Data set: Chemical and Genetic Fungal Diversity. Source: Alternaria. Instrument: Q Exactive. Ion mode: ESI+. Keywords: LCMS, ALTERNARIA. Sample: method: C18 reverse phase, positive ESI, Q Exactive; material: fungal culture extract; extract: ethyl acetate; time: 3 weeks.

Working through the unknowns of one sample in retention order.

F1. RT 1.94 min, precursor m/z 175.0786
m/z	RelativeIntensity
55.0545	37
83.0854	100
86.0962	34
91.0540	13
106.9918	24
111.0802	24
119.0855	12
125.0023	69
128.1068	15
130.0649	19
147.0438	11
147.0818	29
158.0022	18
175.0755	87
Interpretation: Fragments with one fitting formula: 111.0802 C7H11O+, 83.0854 C6H11+, 55.0545 C4H7+. No formula scored well. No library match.

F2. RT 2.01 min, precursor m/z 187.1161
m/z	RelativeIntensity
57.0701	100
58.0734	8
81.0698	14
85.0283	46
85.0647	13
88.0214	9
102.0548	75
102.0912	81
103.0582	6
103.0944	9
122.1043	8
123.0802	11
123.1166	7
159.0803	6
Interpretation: Tentative composition C9H16NO3+. The selected precursor is its M+1 isotope peak. Confidence 0.83.

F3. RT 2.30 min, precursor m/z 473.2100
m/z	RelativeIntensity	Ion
55.9318	2
56.9745	3
72.0807	4	C4H10N+
74.9635	3
123.0541	2
168.0628	3	C6H11NNaO3+
233.0215	2
272.0800	2
328.1379	17	C15H22NO7+
356.1289	9
393.8094	3
455.2007	3	C19H32N2NaO9+ (H2O lost)
473.2101	100	precursor
Interpretation: Likely formula C19H34N2O10 ([M+Na]+, ion C19H34N2NaO10+). Likely class: Carboxylic acids and derivatives. A better scan would help confirm this. Confidence 0.78.

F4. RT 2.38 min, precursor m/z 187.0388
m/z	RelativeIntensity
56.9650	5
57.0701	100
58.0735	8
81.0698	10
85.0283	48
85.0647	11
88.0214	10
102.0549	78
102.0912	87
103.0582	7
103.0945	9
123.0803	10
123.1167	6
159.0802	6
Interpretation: No formula scored well. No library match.

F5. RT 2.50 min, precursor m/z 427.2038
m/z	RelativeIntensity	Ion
70.0922	4
151.0724	6	C7H12NaO2+
183.0986	6	C8H16NaO3+
195.0984	4	C9H16NaO3+
261.0400	7
263.1371	8	C12H20N2NaO3+
265.1518	56	C12H22N2NaO3+
266.1560	5
277.1513	4	C13H22N2NaO3+
303.0493	40
304.0519	4
307.1620	26	C14H24N2NaO4+
349.1719	4	C16H26N2NaO5+ (C2H6O3 lost)
427.2040	100	precursor
Interpretation: Tentative composition C18H32N2NaO8+. Confidence 0.73.

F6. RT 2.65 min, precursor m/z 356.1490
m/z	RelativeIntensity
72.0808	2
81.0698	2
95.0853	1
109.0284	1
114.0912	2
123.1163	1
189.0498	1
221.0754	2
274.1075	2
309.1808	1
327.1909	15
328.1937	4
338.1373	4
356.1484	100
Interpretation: Fragments with one fitting formula: 114.0912 C6H12NO+, 109.0284 C6H5O2+, 81.0698 C6H9+, 72.0808 C4H10N+. No formula scored well. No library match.

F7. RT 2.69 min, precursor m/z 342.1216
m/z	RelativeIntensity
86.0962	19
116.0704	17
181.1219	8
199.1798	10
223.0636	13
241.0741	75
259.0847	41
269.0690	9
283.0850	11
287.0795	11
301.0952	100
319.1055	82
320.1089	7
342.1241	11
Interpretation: Fragments with one fitting formula: 116.0704 C5H10NO2+, 86.0962 C5H12N+. No formula scored well. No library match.

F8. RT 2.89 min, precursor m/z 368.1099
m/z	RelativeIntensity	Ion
91.0542	3	C7H7+
119.0488	3	C8H7O+
130.0651	5	C9H8N+
136.0755	50	C8H10NO+
151.0727	7	C7H12NaO2+
159.0917	3
188.0703	26	C11H10NO2+
198.1271	5	C14H16N+
205.0969	13
207.0650	7	C11H11O4+
286.1047	4	C14H17NNaO4+ (C4H2O2 lost)
318.1308	3
350.0991	7	C18H17NNaO5+ (H2O lost)
368.1095	100	precursor
Interpretation: Likely formula C18H19NO6 ([M+Na]+, ion C18H19NNaO6+). This ion alone may not settle the call. Confidence 0.86.

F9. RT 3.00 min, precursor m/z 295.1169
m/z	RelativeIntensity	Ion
81.0698	14	C6H9+
123.1166	17	C9H15+
143.0939	16
145.0495	7	C6H9O4+
189.0544	100	C11H9O3+
190.0579	7
191.0700	16	C11H11O3+
202.1073	20
216.1227	8
233.0805	17	C13H13O4+ (C2H6O2 lost)
258.0842	9
259.0963	16	C15H15O4+ (2 H2O lost)
277.1068	11	C15H17O5+ (H2O lost)
277.2152	6
Interpretation: Likely formula C15H18O6 ([M+H]+, ion C15H19O6+). Confidence 0.86.
Possible structures for C15H18O6 [M+H]+ (probability): COc1ccc2ccc(=O)oc2c1CC(O)C(C)(O)CO (in silico), p=0.11; not listed, p=0.89

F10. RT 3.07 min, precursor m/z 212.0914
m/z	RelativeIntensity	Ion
57.0701	100	C4H9+
70.0651	11	C4H8N+
85.0647	15	C5H9O+
86.0963	8
128.0340	13	C5H6NO3+ (C5H8O lost)
140.0340	6	C6H6NO3+ (C4H8O lost)
151.0725	92
156.0653	6	C7H10NO3+ (C3H4O lost)
165.0884	10
168.1017	9	C9H14NO2+ (CO2 lost)
170.0809	36	C8H12NO3+ (C2H2O lost)
180.1017	7
194.0808	6	C10H12NO3+ (H2O lost)
212.0935	10	precursor
Interpretation: Likely formula C10H13NO4 ([M+H]+, ion C10H14NO4+). Confidence 0.85.

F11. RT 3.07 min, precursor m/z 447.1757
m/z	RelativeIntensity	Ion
84.0442	18	C4H6NO+
130.0496	67	C5H8NO3+
137.0595	52	C8H9O2+
147.0760	100	C5H11N2O3+
167.0336	26	C8H7O4+
254.1013	14	C12H16NO5+
255.1004	20	C16H15O3+
267.0618	16
280.0807	51	C13H14NO6+
283.0959	75	C17H15O4+
285.0730	52
291.0524	19
301.1062	30	C17H17O5+
429.1140	20
Interpretation: Likely formula C22H26N2O8 ([M+H]+, ion C22H27N2O8+). Confidence 0.76.

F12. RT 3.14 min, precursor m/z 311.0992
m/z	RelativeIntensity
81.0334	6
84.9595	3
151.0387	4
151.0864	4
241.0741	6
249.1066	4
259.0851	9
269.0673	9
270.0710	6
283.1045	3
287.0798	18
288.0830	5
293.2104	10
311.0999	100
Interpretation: Tentative composition C15H16N2NaO4+. This ion alone may not settle the call.

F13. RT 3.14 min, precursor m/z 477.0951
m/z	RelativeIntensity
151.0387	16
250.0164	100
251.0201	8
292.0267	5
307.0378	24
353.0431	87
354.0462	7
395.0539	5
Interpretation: Candidate ion formulas, none certain: C21H21N2O9S+ (95% of fragment height). Top candidate: [M+H]+ of C21H20N2O9S. Assuming C21H21N2O9S+: fragments: 395.0539 C16H15N2O8S+, 353.0431 C14H13N2O7S+, 307.0378 C13H11N2O5S+, 292.0267 C13H10NO5S+, 250.0164 C11H8NO4S+, 151.0387 C8H7O3+. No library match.

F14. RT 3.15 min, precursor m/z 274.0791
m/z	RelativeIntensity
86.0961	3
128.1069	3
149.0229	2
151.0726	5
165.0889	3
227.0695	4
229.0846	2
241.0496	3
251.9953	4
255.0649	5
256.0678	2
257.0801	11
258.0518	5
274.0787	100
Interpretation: No formula scored well. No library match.

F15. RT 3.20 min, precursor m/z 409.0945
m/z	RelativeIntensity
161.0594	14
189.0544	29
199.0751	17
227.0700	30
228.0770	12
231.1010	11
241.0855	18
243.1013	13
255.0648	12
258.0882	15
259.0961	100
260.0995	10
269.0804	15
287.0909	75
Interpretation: Reads as metal adduct ion. Confidence 0.65.

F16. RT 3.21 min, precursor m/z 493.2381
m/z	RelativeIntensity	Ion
55.0545	8	C4H7+
72.0807	100	C4H10N+
100.0755	24	C5H10NO+
111.0439	12	C6H7O2+
128.0704	6	C6H10NO2+
231.0858	5	C10H15O6+
249.1067	7
493.2385	7	precursor
Interpretation: Tentative composition C21H37N2O11+. This ion alone may not settle the call. Confidence 0.78.

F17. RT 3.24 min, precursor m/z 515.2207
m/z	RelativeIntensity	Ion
72.0807	37	C4H10N+
100.0755	12	C5H10NO+
111.0439	12	C6H7O2+
165.1019	7	C9H13N2O+
168.0628	25	C6H11NNaO3+
193.0468	6	C8H10NaO4+
253.0677	19	C10H14NaO6+
271.0778	7	C10H16NaO7+
310.1252	21	C13H21NNaO6+
370.1463	67	C15H25NNaO8+
371.1490	6
398.1414	26	C16H25NNaO9+
455.1987	18	C19H32N2NaO9+ (C2H4O2 lost)
515.2201	100	precursor
Interpretation: Tentative composition C21H36N2NaO11+. Confidence 0.79.

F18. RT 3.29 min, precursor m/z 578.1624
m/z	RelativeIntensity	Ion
294.0943	14	C12H17NNaO6+
307.0570	7	C16H12NaO5+
380.0882	13	C22H15NNaO4+
398.0988	20	C22H17NNaO5+
416.1096	74	C22H19NNaO6+
417.1124	9
560.1479	4
578.1617	100	precursor
Interpretation: Tentative composition C28H29NNaO11+. Confidence 0.51.

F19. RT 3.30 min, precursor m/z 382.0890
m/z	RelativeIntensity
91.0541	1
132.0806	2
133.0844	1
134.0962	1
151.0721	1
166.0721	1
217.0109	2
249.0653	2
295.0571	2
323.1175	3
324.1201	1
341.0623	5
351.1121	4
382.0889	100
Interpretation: Tentative composition C18H17NNaO7+. This ion alone may not settle the call.

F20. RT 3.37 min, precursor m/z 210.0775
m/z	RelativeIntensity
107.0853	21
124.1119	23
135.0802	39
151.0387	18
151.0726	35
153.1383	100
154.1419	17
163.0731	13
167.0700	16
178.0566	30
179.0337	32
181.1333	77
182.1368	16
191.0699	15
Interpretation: Fragments with one fitting formula: 167.0700 C9H11O3+, 135.0802 C9H11O+, 107.0853 C8H11+. No formula scored well. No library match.

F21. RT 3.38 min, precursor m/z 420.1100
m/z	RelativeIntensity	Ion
118.0319	11	C4H8NOS+
236.0372	27	C11H10NO3S+
254.0477	100	C11H12NO4S+
255.0509	8
296.0580	7	C13H14NO5S+
Interpretation: Likely formula C20H21NO7S ([M+H]+, ion C20H22NO7S+). Confidence 0.78.

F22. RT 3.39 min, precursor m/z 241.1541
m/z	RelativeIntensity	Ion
98.0599	15	C5H8NO+
100.0755	73	C5H10NO+
128.0704	12	C6H10NO2+
174.0252	9
181.1333	43	C10H17N2O+ (C2H4O2 lost)
183.0307	11
188.0227	13
197.0280	23
198.1123	7	C10H16NO3+ (C2H5N lost)
199.1156	27
200.1174	6
209.1286	13	C11H17N2O2+ (CH4O lost)
213.1594	7	C11H21N2O2+ (CO lost)
241.1543	100	precursor
Interpretation: Likely formula C12H20N2O3 ([M+H]+, ion C12H21N2O3+). Confidence 0.76.
Possible structures for C12H20N2O3 [M+H]+ (probability): Gallaecimonamide B, COC12CCCN1C(=O)C(CC(C)C)NC2=O, p=0.13; Methylcordysinin A, COC1CCC2C(=O)NC(CC(C)C)C(=O)N12, p=0.12; not listed, p=0.75

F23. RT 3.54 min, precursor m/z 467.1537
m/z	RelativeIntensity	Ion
229.0855	5	C14H13O3+
259.0962	7	C15H15O4+
273.0755	10	C15H13O5+
285.0753	100	C16H13O5+
286.0788	11
303.0858	48	C16H15O6+
304.0891	6
Interpretation: Likely formula C22H26O11 ([M+H]+, ion C22H27O11+). Confidence 0.86.

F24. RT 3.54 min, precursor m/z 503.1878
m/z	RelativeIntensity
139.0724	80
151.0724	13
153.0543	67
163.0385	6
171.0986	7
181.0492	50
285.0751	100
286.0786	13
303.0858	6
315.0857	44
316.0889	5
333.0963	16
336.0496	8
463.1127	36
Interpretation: Fragments with one fitting formula: 153.0543 C8H9O3+. No formula scored well. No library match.

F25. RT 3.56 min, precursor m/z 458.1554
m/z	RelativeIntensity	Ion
110.0711	50	C5H8N3+
156.0766	100	C6H10N3O2+
182.0558	6	C7H8N3O3+
273.0754	41	C15H13O5+
285.0753	24	C16H13O5+
289.0150	6
303.0858	6	C16H15O6+
333.0051	9
335.1234	6	C16H19N2O6+
351.0154	15
356.0208	20
418.0219	5
440.1443	11	C22H22N3O7+ (H2O lost)
458.1546	7	precursor
Interpretation: Tentative composition C22H24N3O8+. Confidence 0.86.

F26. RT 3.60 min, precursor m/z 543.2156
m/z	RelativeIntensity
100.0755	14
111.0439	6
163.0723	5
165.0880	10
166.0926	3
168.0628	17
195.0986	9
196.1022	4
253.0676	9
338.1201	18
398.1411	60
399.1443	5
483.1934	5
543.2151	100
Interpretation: Fragments with one fitting formula: 111.0439 C6H7O2+, 100.0755 C5H10NO+. No formula scored well. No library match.

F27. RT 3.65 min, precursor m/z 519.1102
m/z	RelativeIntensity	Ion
89.0594	3	C4H9O2+
139.0723	4	C6H12NaO2+
151.0724	9	C7H12NaO2+
169.0829	4	C7H14NaO3+
198.1123	7
203.0522	65	C6H12NaO6+
269.0806	5	C16H13O4+
273.0764	3
285.0743	3	C16H13O5+
295.0570	6	C15H12NaO5+
315.0852	4	C17H15O6+
339.0466	13	C16H12NaO7+
357.0574	13	C16H14NaO8+
519.1094	100	precursor
Interpretation: Likely formula C22H24O13 ([M+Na]+, ion C22H24NaO13+). Confidence 0.86.

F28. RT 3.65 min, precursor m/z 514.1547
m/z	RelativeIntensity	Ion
151.0724	8
163.0723	18
165.0879	6
177.0876	5
195.0985	8
207.0982	5
225.1090	13
239.1242	6
273.0753	100	C15H13O5+
274.0786	8
317.0647	21	C16H13O7+
Interpretation: Likely formula C22H24O13 ([M+NH4]+, ion C22H28NO13+). This ion alone may not settle the call. Confidence 0.81.

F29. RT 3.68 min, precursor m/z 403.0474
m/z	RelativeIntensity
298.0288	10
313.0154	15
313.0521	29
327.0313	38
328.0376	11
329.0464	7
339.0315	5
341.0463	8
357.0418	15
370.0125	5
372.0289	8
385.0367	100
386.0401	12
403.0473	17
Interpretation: Neutral losses: H2O to 385.0367, CH2O2 to 357.0418. Candidate ion formulas, none certain: C22H12ClN2O4+ (95% of fragment height). Top candidate: [M+H]+ of C22H11ClN2O4. Assuming C22H12ClN2O4+: main product ions: 357.0418 C21H10ClN2O2+, 341.0463 C21H10ClN2O+, 329.0464 C20H10ClN2O+, 313.0521 C20H10ClN2+. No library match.
